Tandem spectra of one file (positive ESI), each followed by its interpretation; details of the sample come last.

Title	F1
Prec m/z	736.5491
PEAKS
100.0060 [2.48]
123.8324 [2.77]
150.9738 [2.71]
184.0733 [100.00] [C5H15NO4P+]
402.4893 [2.76]
424.0318 [2.37]
426.4601 [2.92]
554.1240 [2.74]
606.6826 [2.58]
635.4177 [2.89]
649.0021 [2.60]
736.5493 [33.57] [precursor]
Annotation: A weak lead: PS O-33:0, C39H78NO9P, [M+H]+. Estimated probability 0.57. Observed at 5.9 min. Energy setting: 23.

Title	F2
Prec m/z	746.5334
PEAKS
154.8268 [2.54]
184.0732 [100.00] [C5H15NO4P+]
200.0942 [2.81]
232.9534 [2.49]
355.4093 [2.73]
375.0771 [2.58]
387.3565 [2.80]
413.2681 [2.58]
554.6148 [2.65]
728.5234 [3.56]
746.5320 [35.01] [precursor]
Annotation: Probably PC 32:2;O, C40H76NO9P, as [M+H]+. Estimated probability 0.71. Observed at 5.9 min. Energy setting: 23.

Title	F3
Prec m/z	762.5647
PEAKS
184.0733 [100.00] [C5H15NO4P+]
185.0772 [1.15]
300.0607 [1.13]
301.0591 [1.29]
744.5502 [2.54]
762.5609 [36.38] [precursor]
Annotation: A weak lead: PC 33:1;O, C41H80NO9P, [M+H]+. Estimated probability 0.81. Observed at 6.0 min. Energy setting: 23.

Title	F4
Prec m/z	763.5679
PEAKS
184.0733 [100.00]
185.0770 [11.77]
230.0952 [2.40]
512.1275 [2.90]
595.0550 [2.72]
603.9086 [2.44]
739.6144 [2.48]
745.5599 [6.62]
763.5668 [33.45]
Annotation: Probably PS O-35:1, C41H80NO9P, as [M+H]+. What was isolated is the M+1 isotope of that ion. Estimated probability 0.77. Observed at 5.9 min. Energy setting: 23.

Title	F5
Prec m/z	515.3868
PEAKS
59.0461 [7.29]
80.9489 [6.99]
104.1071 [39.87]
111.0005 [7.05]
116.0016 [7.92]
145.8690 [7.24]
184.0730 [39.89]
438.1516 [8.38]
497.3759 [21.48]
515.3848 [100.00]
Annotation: Precursor loses H2O to 497.3759. Observed at 5.9 min. Energy setting: 23.

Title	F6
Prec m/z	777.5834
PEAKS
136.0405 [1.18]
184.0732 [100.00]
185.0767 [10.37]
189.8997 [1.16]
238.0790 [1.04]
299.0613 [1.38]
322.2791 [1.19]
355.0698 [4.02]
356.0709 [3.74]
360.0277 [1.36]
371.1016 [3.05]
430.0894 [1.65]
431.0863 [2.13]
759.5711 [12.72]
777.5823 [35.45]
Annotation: A weak lead: PC 34:1;O, C42H82NO9P, [M+H]+. What was isolated is the M+1 isotope of that ion. Estimated probability 0.69. Observed at 6.0 min. Energy setting: 23.

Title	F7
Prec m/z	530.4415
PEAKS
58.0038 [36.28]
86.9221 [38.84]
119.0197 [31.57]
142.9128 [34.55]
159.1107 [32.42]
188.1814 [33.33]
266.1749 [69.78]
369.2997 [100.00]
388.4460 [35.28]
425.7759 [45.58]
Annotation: Tentative composition C30H60NO6+. A better scan would help confirm this. Much of the strong signal is not assigned to this ion. Observed at 6.1 min. Energy setting: 23.

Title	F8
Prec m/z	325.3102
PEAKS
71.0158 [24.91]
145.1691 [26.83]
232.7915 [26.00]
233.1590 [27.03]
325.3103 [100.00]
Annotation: Tentative composition C21H41O2+. Another ion of the same compound would help confirm this. Observed at 5.8 min. Energy setting: 23.

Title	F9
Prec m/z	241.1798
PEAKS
101.0597 [80.49] [C5H9O2+]
111.0439 [100.00] [C6H7O2+]
129.0547 [95.12] [C6H9O3+]
207.1470 [42.04]
Annotation: The ion is C14H25O3+. Estimated probability 1.00. Observed at 6.0 min. Energy setting: 23.
Possible structures for C14H26O4 [M+H-H2O]+ (probability): dibutyladipate, CCCCOC(=O)CCCCC(=O)OCCCC (0.30) | 6-octoxy-6-oxohexanoic acid, CCCCCCCCOC(=O)CCCCC(=O)O (0.04) | not listed (0.66)

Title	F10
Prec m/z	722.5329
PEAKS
87.8755 [2.19]
88.9784 [2.58]
88.9902 [1.95]
122.0060 [2.31]
172.8970 [2.18]
178.1295 [2.47]
184.0733 [100.00] [C5H15NO4P+]
303.8643 [2.20]
347.7487 [2.20]
655.4417 [2.49]
722.5339 [23.56] [precursor]
Annotation: Tentative composition C38H77NO9P+. Estimated probability 0.63. Observed at 5.9 min. Energy setting: 23.

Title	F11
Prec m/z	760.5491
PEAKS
100.9468 [1.77]
149.0450 [2.60]
167.0552 [1.70]
184.0034 [1.72]
184.0732 [100.00] [C5H15NO4P+]
192.8070 [1.83]
221.0845 [3.80]
225.0433 [1.76]
239.0954 [3.07]
281.0522 [6.34]
282.0526 [2.26]
283.0490 [3.69]
299.0620 [13.11]
300.0630 [5.89]
301.0583 [8.27]
341.0179 [3.24]
343.0183 [2.17]
355.0710 [6.03]
356.0719 [2.22]
357.0691 [4.06]
359.0275 [4.09]
360.0290 [5.22]
415.0373 [6.00]
416.0380 [3.17]
417.0355 [5.33]
429.0887 [6.35]
430.0893 [6.32]
431.0885 [8.11]
483.4461 [1.57]
503.1079 [2.13]
504.1096 [4.48]
505.1051 [8.34]
506.1070 [2.20]
742.5362 [3.28]
Annotation: Tentative composition C41H79NO9P+. The spectrum may be mixed. Observed at 6.0 min. Energy setting: 23.

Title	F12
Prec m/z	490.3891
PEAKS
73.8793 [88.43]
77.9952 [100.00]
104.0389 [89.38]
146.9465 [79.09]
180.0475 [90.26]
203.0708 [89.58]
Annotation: Tentative composition C30H52NO4+. Observed at 5.9 min. Energy setting: 23.

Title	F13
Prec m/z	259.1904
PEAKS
57.0700 [10.35] [C4H9+]
71.0855 [15.81] [C5H11+]
101.0597 [13.06] [C5H9O2+]
111.0440 [38.09] [C6H7O2+]
129.0546 [100.00] [C6H9O3+]
139.8549 [3.37]
147.0652 [41.50] [C6H11O4+]
183.8755 [2.62]
192.2094 [2.58]
195.8983 [2.84]
196.8811 [2.59]
230.7940 [2.60]
Annotation: [M+H]+ of C14H26O4; probably Mono(2-ethylhexyl) adipate, CCCCC(CC)COC(=O)CCCCC(=O)O or a near isomer. Class: Fatty Acyls. Estimated probability 0.81. Observed at 5.9 min. Energy setting: 23.
Possible structures for C14H26O4 [M+H]+ (probability): Mono(2-ethylhexyl) adipate, CCCCC(CC)COC(=O)CCCCC(=O)O (0.40) | Diisobutyl adipate, CC(C)COC(=O)CCCCC(=O)OCC(C)C (0.04) | not listed (0.56)

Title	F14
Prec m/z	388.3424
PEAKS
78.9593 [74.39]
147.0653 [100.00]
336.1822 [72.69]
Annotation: Tentative composition C22H46NO4+. Another ion of the same compound would help confirm this. Observed at 5.9 min. Energy setting: 23.

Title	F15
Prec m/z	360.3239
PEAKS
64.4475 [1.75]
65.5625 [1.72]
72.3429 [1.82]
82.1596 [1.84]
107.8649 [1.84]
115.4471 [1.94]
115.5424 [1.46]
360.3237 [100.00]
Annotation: The ion is C22H43NNaO+. Another ion of the same compound would help confirm this. Observed at 6.0 min. Energy setting: 23.

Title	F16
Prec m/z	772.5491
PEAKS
80.9014 [2.19]
98.9884 [1.97]
170.1071 [2.24]
184.0733 [100.00] [C5H15NO4P+]
221.0836 [2.45]
365.1909 [2.30]
589.4785 [3.08]
713.4727 [3.91]
754.5439 [3.30]
766.5026 [2.28]
772.5487 [51.27] [precursor]
Annotation: Probably PC 34:3;O, C42H78NO9P, as [M+H]+. Estimated probability 0.84. Observed at 6.0 min. Energy setting: 23.

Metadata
Organism: Homo sapiens
Mass spectrometer: Thermo Orbitrap Exploris 240
Preparation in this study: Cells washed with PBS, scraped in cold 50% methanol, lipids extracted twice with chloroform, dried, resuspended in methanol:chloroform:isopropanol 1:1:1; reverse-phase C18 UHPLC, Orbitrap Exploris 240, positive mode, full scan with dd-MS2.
Sample metadata: strain: HFF-hTERT fibroblasts; treatment: mock infection; time: 24 hours post infection; material: cultured fibroblast cells; sample source: Primary human fibroblast cells (HFF)
Study: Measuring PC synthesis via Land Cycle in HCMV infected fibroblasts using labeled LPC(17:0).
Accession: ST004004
